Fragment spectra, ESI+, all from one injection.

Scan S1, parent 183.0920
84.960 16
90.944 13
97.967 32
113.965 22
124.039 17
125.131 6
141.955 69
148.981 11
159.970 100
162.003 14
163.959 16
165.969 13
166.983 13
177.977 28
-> Likely inorganic or metal-containing ion. Estimated probability 0.80. RT = 1.4 min

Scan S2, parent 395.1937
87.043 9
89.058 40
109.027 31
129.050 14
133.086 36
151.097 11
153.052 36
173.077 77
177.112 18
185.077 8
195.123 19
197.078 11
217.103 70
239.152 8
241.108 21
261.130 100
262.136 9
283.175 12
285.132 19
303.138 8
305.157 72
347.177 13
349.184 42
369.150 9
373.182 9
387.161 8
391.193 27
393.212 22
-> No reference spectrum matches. Formula: undetermined. By mass alone: 89.058 C4H9O2+, 87.043 C4H7O2+. Possible markers: 89.058 (polyethylene glycol unit). RT = 2.9 min

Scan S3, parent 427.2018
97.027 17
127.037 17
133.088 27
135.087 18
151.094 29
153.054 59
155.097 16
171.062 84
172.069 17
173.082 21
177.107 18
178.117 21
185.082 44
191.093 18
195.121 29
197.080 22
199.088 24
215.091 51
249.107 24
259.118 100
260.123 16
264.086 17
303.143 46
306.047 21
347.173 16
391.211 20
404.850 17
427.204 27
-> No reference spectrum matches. Formula: undetermined. RT = 2.3 min

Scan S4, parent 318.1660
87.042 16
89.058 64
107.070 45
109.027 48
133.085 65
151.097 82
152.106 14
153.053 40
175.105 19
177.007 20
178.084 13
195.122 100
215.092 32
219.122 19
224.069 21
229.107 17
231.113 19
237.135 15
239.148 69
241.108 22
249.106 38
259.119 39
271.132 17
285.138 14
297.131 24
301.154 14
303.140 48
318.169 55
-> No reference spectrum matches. Tentative formulas, best first: C13H24N3O6+ (score 0.11, explains 93%). By mass alone: 107.070 C4H11O3+, 89.058 C4H9O2+. Possible markers: 89.058 (polyethylene glycol unit). RT = 2.7 min

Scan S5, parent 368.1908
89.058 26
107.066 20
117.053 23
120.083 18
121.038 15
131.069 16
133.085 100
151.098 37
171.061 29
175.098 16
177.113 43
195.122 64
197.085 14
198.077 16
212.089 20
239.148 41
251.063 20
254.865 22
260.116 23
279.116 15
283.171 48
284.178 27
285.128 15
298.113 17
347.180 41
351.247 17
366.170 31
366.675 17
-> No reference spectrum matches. Formula: undetermined. Losses from the precursor: C5H7NO3 to 239.148. By mass alone: 89.058 C4H9O2+. Possible markers: 89.058 (polyethylene glycol unit). RT = 3.0 min

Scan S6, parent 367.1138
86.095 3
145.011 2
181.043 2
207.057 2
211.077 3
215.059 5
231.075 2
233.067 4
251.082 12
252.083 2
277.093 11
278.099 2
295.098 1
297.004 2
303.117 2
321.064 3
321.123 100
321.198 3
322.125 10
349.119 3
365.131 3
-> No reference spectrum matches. Tentative formulas, best first: C16H19N2O8+ (score 0.41, explains 69%). RT = 2.2 min

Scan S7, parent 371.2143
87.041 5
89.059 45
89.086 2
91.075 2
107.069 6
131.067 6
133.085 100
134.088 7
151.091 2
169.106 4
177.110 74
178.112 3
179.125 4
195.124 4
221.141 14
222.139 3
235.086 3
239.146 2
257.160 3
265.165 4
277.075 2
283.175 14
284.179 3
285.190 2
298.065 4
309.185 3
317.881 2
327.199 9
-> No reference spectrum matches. Formula: undetermined. By mass alone: 107.069 C4H11O3+, 89.059 C4H9O2+. Possible markers: 89.059 (polyethylene glycol unit). RT = 2.5 min

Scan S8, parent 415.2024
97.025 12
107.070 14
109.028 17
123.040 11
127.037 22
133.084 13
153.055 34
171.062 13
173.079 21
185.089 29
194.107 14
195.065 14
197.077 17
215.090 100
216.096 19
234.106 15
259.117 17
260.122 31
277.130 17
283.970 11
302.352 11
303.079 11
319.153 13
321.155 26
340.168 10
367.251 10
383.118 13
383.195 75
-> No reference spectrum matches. Formula: undetermined. Losses from the precursor: C2H5NO2 to 340.168. By mass alone: 107.070 C4H11O3+. RT = 2.1 min

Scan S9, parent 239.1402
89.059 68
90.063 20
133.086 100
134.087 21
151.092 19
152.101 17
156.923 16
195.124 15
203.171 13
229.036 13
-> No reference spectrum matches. Tentative formulas, best first: C10H24O4P+ (score 0.23, explains 45%); C12H19N2O3+ (score 0.11, explains 44%). By mass alone: 89.059 C4H9O2+. Possible markers: 89.059 (polyethylene glycol unit). RT = 1.8 min

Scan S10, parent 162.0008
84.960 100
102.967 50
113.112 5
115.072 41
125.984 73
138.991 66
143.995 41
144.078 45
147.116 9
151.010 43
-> Likely inorganic or metal-containing ion. A better scan would help confirm this. Estimated probability 0.72. RT = 1.6 min

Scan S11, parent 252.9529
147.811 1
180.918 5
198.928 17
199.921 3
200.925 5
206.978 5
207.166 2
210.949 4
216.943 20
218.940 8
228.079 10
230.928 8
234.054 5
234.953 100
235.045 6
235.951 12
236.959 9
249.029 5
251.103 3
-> Likely inorganic or metal-containing ion. Estimated probability 0.80. RT = 1.6 min

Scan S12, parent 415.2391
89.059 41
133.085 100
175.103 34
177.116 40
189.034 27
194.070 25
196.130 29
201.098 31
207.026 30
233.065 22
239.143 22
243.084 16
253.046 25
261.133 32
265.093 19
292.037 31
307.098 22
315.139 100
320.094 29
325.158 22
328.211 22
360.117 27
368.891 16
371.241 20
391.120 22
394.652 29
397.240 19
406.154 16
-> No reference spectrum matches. Tentative formulas, best first: C19H35N4O4S+ (score 0.11, explains 69%). By mass alone: 89.059 C4H9O2+. Possible markers: 89.059 (polyethylene glycol unit). RT = 2.6 min

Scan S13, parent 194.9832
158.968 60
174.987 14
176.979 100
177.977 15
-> Likely inorganic or metal-containing ion. A better scan would help confirm this. Estimated probability 0.77. RT = 1.7 min

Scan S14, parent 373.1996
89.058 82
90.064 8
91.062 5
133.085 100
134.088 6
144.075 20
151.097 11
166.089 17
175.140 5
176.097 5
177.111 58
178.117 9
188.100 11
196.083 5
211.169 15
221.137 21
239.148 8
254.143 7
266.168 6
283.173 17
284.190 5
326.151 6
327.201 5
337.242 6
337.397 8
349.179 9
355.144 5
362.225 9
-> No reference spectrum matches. Formula: undetermined. By mass alone: 144.075 C5H10N3O2+, 89.058 C4H9O2+. Possible markers: 89.058 (polyethylene glycol unit). RT = 3.2 min

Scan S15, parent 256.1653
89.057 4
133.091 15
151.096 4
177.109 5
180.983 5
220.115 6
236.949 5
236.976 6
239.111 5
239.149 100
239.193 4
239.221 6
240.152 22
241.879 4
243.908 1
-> Tentative composition C12H22N3O3+. This ion alone may not settle the call. Much of the strong signal is not assigned to this ion. RT = 1.8 min

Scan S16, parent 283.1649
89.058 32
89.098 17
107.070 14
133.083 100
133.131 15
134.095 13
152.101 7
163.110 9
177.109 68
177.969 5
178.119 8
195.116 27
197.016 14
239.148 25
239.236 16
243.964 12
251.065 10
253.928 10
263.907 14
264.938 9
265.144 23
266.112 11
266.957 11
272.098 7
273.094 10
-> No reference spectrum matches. Formula: undetermined. By mass alone: 89.098 C5H13O+, 89.058 C4H9O2+. Possible markers: 89.058 (polyethylene glycol unit). RT = 2.1 min

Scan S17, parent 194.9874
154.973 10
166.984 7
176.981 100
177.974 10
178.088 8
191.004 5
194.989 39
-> Likely inorganic or metal-containing ion. A better scan would help confirm this. Estimated probability 0.70. RT = 1.2 min

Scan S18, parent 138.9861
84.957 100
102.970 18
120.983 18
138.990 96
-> Likely inorganic or metal-containing ion. A better scan would help confirm this. Estimated probability 0.78. RT = 1.6 min

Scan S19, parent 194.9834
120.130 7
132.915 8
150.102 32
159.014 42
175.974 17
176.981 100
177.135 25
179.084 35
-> Likely inorganic or metal-containing ion. A better scan would help confirm this. Estimated probability 0.78. RT = 1.3 min

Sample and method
Organism or sample type: Homo sapiens
Instrument: maXis
Study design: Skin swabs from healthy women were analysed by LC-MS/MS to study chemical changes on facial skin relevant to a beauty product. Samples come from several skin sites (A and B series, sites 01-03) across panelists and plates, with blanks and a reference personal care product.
Sample metadata: method: C18 reverse phase, ESI positive, maXis; extract: ethanol-water 1:1; clinical group: healthy; material: facial skin swab
Project: Shiseido skin samples
Keywords: skin, beauty products
